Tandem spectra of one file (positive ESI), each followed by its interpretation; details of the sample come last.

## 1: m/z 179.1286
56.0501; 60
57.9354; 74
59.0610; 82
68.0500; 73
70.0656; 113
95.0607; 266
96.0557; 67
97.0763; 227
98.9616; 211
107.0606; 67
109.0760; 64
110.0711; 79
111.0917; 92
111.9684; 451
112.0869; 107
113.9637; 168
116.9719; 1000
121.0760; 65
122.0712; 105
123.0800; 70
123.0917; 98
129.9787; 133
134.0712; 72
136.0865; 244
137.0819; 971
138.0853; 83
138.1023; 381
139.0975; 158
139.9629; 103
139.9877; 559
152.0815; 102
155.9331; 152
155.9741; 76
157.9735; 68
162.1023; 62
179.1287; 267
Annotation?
Ion formula probably C9H15N4+. Elutes at 7.4 min.

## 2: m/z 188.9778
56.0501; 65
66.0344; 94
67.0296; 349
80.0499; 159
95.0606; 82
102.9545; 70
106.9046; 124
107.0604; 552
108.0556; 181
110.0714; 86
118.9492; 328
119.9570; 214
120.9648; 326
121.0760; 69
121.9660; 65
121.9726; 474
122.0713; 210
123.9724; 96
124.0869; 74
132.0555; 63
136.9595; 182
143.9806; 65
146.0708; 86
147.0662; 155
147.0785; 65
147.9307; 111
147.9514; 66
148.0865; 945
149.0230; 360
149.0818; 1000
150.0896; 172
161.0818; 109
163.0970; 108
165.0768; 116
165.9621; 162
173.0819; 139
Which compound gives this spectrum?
Likely inorganic or metal-containing ion. A better scan would help confirm this. Elutes at 7.4 min.

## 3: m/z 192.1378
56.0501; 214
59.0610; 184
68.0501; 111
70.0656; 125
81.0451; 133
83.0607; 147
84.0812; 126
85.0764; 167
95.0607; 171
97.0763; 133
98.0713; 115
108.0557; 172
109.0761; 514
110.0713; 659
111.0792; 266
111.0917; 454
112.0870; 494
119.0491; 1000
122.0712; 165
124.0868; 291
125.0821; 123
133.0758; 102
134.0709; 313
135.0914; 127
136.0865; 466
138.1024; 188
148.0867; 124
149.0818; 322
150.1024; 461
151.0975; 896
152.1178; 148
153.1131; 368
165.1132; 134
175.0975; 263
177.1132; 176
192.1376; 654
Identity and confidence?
Ion C12H18NO+, likely [M+H]+ of C12H17NO; structure open. Elutes at 7.4 min.

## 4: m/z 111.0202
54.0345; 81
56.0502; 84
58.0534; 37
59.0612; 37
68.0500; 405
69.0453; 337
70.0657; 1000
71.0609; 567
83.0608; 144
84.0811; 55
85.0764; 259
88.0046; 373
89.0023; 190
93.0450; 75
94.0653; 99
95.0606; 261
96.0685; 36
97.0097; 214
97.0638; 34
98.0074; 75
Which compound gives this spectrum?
No confident formula. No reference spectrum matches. Elutes at 7.4 min.

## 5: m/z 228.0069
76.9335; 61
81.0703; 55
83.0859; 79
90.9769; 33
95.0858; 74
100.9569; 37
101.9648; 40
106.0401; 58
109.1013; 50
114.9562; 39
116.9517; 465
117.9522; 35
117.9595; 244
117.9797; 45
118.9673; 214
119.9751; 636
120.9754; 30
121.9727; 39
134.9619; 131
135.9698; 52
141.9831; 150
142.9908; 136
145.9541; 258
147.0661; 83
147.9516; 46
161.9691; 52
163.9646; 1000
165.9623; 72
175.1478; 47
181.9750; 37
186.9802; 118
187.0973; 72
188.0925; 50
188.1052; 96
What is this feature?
Likely inorganic or metal-containing ion. Elutes at 7.4 min.

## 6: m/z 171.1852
70.0656; 30
72.0449; 52
72.0813; 52 [C4H10N+ (C6H13N lost)]
85.0764; 46 [C4H9N2+ (C6H14 lost)]
89.0712; 86
90.9035; 68
100.1123; 1000 [C6H14N+ (C4H9N lost)]
101.1156; 68
111.0917; 49
112.0870; 40
113.1073; 44 [C6H13N2+ (C4H10 lost)]
126.1025; 75
128.1433; 143 [C8H18N+ (C2H5N lost)]
130.0609; 117
131.9296; 152
149.9400; 257
154.1333; 35
171.1849; 47 [precursor]
Which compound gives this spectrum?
Ion C10H23N2+, likely [M+H]+ of C10H22N2; structure open. Elutes at 7.4 min.

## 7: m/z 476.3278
55.9150; 30
57.0705; 135 [C4H9+]
97.0650; 38
104.0588; 30
192.0347; 33
235.0515; 355 [C12H12O3P+]
236.0548; 49
291.1135; 660 [C16H20O3P+ (C12H27N lost)]
292.1170; 145
339.3993; 35
347.1760; 1000 [C20H28O3P+ (C8H19N lost)]
348.1795; 262
403.2392; 290 [C24H36O3P+ (C4H11N lost)]
404.2438; 48
459.3016; 45 [C28H44O3P+ (NH3 lost)]
Identity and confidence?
Tentatively bis(2,4-ditert-butylphenyl) hydrogen phosphite, CC(C)(C)c1ccc(OP(O)Oc2ccc(C(C)(C)C)cc2C(C)(C)C)c(C(C)(C)C)c1 (C28H43O3P, [M+NH4]+). Class: Benzene and substituted derivatives. Elutes at 7.5 min.
Candidates for C28H43O3P [M+NH4]+, with the chance of each: bis(2,4-ditert-butylphenyl) hydrogen phosphite, CC(C)(C)c1ccc(OP(O)Oc2ccc(C(C)(C)C)cc2C(C)(C)C)c(C(C)(C)C)c1: 0.59 | other: 0.41

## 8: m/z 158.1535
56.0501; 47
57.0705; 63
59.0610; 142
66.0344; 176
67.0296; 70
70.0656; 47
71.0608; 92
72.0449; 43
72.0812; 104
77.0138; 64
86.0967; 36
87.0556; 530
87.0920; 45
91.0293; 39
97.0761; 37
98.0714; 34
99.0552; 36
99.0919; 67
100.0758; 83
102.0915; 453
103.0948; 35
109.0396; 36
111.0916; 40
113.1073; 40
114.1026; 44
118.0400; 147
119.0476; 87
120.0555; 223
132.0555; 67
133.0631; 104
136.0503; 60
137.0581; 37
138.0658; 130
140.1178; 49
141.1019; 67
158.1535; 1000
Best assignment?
Ion C9H20NO+, likely [M+H]+ of C9H19NO; structure open. Elutes at 7.5 min.

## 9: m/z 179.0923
56.0501; 56 [C3H6N+ (C5H5N3O lost)]
68.0500; 89 [C4H6N+ (C4H5N3O lost)]
69.0453; 49 [C3H5N2+ (C5H6N2O lost)]
70.0656; 75 [C4H8N+ (C4H3N3O lost)]
81.0450; 52 [C4H5N2+ (C4H6N2O lost)]
83.0607; 51 [C4H7N2+ (C4H4N2O lost)]
95.0606; 274 [C5H7N2+ (C3H4N2O lost)]
96.0558; 87 [C4H6N3+ (C4H5NO lost)]
97.0762; 184 [C5H9N2+ (C3H2N2O lost)]
98.0715; 57 [C4H8N3+ (C4H3NO lost)]
98.9615; 56
109.0760; 62 [C6H9N2+ (C2H2N2O lost)]
110.0713; 171 [C5H8N3+ (C3H3NO lost)]
111.0917; 74 [C6H11N2+ (C2N2O lost)]
111.9684; 109
112.0869; 123 [C5H10N3+ (C3HNO lost)]
116.9719; 272
120.0556; 76 [C6H6N3+ (C2H5NO lost)]
121.0760; 71 [C7H9N2+ (CH2N2O lost)]
122.0712; 82 [C6H8N3+ (C2H3NO lost)]
123.0916; 50 [C7H11N2+ (CN2O lost)]
124.0870; 60 [C6H10N3+ (C2HNO lost)]
134.0710; 48 [C7H8N3+ (CH3NO lost)]
136.0865; 240 [C7H10N3+ (HNCO lost)]
137.0819; 1000 [C6H9N4+ (C2H2O lost)]
137.1069; 60
138.0658; 71 [C6H8N3O+ (C2H3N lost)]
138.0851; 70
138.1022; 225
139.0974; 180
139.9875; 125
155.9330; 45
161.0818; 102 [C8H9N4+ (H2O lost)]
162.1021; 91
163.0978; 50
179.0923; 180 [precursor]
Best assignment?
Ion C8H11N4O+, likely [M+H]+ of C8H10N4O; structure open. Elutes at 7.5 min.

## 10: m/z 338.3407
55.0549; 282 [C4H7+]
57.0705; 417 [C4H9+]
67.0548; 230 [C5H7+]
69.0704; 802 [C5H9+]
70.0736; 90
71.0860; 364 [C5H11+]
81.0703; 453 [C6H9+]
83.0859; 882 [C6H11+]
84.0893; 76
85.1016; 198 [C6H13+]
93.0701; 249 [C7H9+]
95.0858; 610 [C7H11+]
97.0650; 357 [C6H9O+]
97.1014; 747 [C7H13+]
100.0759; 193 [C5H10NO+]
107.0857; 135 [C8H11+]
109.1012; 341 [C8H13+]
111.0805; 182 [C7H11O+]
111.1169; 295 [C8H15+]
114.0915; 170 [C6H12NO+]
121.1012; 266 [C9H13+]
123.1167; 173 [C9H15+]
125.0960; 110 [C8H13O+]
125.1321; 82 [C9H17+]
128.1070; 186 [C7H14NO+]
135.1166; 419 [C10H15+]
137.1323; 96 [C10H17+]
139.1111; 103 [C9H15O+ (C13H29N lost)]
142.1224; 84 [C8H16NO+ (C14H28 lost)]
149.1322; 366 [C11H17+ (C11H27NO lost)]
241.0729; 77
303.3035; 331 [C22H39+ (H2O + NH3 lost)]
304.3056; 118
321.3145; 415 [C22H41O+ (NH3 lost)]
322.3181; 110
338.3408; 1000 [precursor]
Identity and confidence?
A weak lead: FA 22:1 amide, C22H43NO, [M+H]+. Elutes at 7.5 min.

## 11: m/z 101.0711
56.0501; 76 [C3H6N+ (CH3NO lost)]
58.0658; 87 [C3H8N+ (HNCO lost)]
59.0610; 1000 [C2H7N2+ (C2H2O lost)]
60.0450; 138 [C2H6NO+ (C2H3N lost)]
84.0811; 55
101.0711; 81 [precursor]
Annotation?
Ion C4H9N2O+, likely [M+H]+ of C4H8N2O; structure open. Elutes at 7.6 min.

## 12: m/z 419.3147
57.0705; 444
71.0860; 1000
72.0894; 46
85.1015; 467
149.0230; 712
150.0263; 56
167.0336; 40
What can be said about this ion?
Small ions: 149.0230 C8H5O3+, 85.1015 C6H13+. Possible markers: 149.0230 (phthalate). No confident formula. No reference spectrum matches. Elutes at 7.6 min.

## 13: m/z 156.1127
56.0502; 53 [C3H6N+ (C4H8N2O lost)]
58.0658; 47 [C3H8N+ (C4H6N2O lost)]
59.0610; 71 [C2H7N2+ (C5H7NO lost)]
69.0452; 383 [C3H5N2+ (C4H9NO lost)]
70.0656; 137 [C4H8N+ (C3H6N2O lost)]
71.0609; 44 [C3H7N2+ (C4H7NO lost)]
72.0813; 129 [C4H10N+ (C3H4N2O lost)]
83.0608; 61 [C4H7N2+ (C3H7NO lost)]
85.0764; 83 [C4H9N2+ (C3H5NO lost)]
86.0604; 32
87.0556; 158 [C3H7N2O+ (C4H7N lost)]
87.0919; 69 [C4H11N2+ (C3H3NO lost)]
96.0810; 37
97.0762; 217 [C5H9N2+ (C2H5NO lost)]
98.0715; 67 [C4H8N3+ (C3H6O lost)]
98.0966; 105 [C6H12N+ (CH2N2O lost)]
99.0918; 47 [C5H11N2+ (C2H3NO lost)]
100.0759; 31
102.0915; 37
110.0713; 1000 [C5H8N3+ (C2H6O lost)]
111.0747; 63
111.0917; 159 [C6H11N2+ (CH3NO lost)]
112.0870; 140 [C5H10N3+ (C2H4O lost)]
113.1073; 65 [C6H13N2+ (HNCO lost)]
114.0662; 56 [C4H8N3O+ (C3H6 lost)]
114.1025; 230 [C5H12N3+ (C2H2O lost)]
138.1022; 112 [C7H12N3+ (H2O lost)]
139.1226; 78
140.1179; 90
156.1128; 92 [precursor]
Identity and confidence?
Ion C7H14N3O+, likely [M+H]+ of C7H13N3O; structure open. Elutes at 7.6 min.

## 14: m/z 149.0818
67.0296; 1000 [C3H3N2+ (C4H6N2 lost)]
68.0330; 35
107.0605; 66 [C6H7N2+ (CH2N2 lost)]
108.0557; 43 [C5H6N3+ (C2H3N lost)]
108.0682; 73
109.0760; 64 [C6H9N2+ (CN2 lost)]
111.0791; 32
122.0712; 58 [C6H8N3+ (HCN lost)]
149.0818; 130 [precursor]
What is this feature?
Ion C7H9N4+, likely [M+H]+ of C7H8N4; structure open. Elutes at 7.6 min.
Candidates for C7H8N4 [M+H]+, with the chance of each: (2,6-dimethylpyrimidin-4-yl)cyanamide, Cc1cc(NC#N)nc(C)n1: 0.23 | (4,6-Dimethylpyrimidin-2-yl)cyanamide, Cc1cc(C)nc(NC#N)n1: 0.14 | 5,7-dimethyl-[1,2,4]triazolo[1,5-a]pyrimidine, Cc1cc(C)n2ncnc2n1: 0.10 | other: 0.53

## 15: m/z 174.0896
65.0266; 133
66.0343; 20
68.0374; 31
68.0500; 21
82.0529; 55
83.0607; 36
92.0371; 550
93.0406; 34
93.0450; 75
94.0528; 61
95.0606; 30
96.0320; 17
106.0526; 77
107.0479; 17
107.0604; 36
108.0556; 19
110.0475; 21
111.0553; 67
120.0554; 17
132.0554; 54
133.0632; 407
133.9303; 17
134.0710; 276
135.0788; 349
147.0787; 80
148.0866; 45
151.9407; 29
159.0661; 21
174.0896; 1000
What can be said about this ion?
Losses from the precursor: HCN to 147.0787. Small ions: 134.0710 C7H8N3+, 132.0554 C7H6N3+, 107.0604 C6H7N2+, 95.0606 C5H7N2+, 83.0607 C4H7N2+. No confident formula. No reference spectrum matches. Elutes at 7.7 min.

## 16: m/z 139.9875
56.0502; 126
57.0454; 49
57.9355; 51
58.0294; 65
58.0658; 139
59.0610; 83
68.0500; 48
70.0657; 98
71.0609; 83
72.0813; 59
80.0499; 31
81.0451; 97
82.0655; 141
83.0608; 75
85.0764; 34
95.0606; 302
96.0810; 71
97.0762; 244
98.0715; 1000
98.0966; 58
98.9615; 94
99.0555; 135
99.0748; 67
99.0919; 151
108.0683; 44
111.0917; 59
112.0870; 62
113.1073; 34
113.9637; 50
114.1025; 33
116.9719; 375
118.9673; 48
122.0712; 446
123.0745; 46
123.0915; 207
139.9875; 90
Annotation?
Likely inorganic or metal-containing ion. A better scan would help confirm this. Elutes at 7.7 min.

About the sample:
Source: Homo sapiens
Acquired on: Q Exactive
Study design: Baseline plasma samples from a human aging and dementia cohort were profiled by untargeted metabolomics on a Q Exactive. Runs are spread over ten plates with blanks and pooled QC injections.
This injection: material: blood plasma
Project: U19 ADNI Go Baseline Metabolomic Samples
